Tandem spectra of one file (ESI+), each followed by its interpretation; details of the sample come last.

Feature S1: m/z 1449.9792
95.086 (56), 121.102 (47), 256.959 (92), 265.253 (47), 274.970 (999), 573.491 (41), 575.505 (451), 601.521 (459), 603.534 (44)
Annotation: Best ion formula, uncertain: C79H144NaO17P2+. RT 25.2 min.
Peak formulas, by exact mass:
- 274.970 C3H10NaO9P2+
- 265.253 C18H33O+
- 256.959 C3H8NaO8P2+
- 121.102 C9H13+
- 95.086 C7H11+

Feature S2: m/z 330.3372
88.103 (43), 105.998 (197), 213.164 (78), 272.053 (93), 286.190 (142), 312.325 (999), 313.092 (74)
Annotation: Best ion formula, uncertain: C20H44NO2+. RT 25.1 min.

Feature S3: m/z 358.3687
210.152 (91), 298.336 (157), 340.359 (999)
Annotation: Likely formula C22H47NO2 ([M+H]+, ion C22H48NO2+). RT 25.2 min.
Peak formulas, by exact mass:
- 340.359 C22H46NO+ (H2O lost)

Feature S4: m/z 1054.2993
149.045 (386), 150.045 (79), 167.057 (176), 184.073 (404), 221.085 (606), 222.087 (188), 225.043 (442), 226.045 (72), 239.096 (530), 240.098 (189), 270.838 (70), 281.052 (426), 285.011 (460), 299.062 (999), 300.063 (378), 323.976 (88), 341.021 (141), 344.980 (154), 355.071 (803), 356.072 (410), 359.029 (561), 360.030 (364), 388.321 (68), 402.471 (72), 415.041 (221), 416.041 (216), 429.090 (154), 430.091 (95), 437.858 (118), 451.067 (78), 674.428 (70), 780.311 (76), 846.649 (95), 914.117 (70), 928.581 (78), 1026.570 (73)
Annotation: Small ions: 167.057 C6H7N4O2+, 149.045 C5H9O5+. No confident formula. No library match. RT 25.2 min.

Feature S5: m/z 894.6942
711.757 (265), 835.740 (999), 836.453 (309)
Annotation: Best ion formula, uncertain: C50H98NNaO8P+. This ion alone may not settle the call. Some main peaks are unassigned, so the spectrum may be mixed. RT 25.2 min.

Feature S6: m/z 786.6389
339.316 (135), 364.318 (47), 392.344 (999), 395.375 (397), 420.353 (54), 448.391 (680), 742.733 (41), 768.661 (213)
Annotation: Best ion formula, uncertain: C45H89NO7P+. A better scan would help confirm this. RT 25.0 min.
Peak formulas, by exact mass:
- 448.391 C25H55NO3P+

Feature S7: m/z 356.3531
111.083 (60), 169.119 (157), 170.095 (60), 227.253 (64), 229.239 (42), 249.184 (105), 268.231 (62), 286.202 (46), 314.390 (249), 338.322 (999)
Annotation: The ion is C22H46NO2+. Some main peaks are unassigned, so the spectrum may be mixed. RT 25.2 min.

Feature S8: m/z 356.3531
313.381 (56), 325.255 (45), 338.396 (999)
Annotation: The ion is C22H46NO2+. A better scan would help confirm this. Some main peaks are unassigned, so the spectrum may be mixed. RT 25.1 min.

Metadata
Sample origin: Homo sapiens
Acquired on: LTQ Orbitrap Velos
Strain: HEK293T
Treatment: viral protein NSP10 plasmid
Material: cells
Time: 48 h
Data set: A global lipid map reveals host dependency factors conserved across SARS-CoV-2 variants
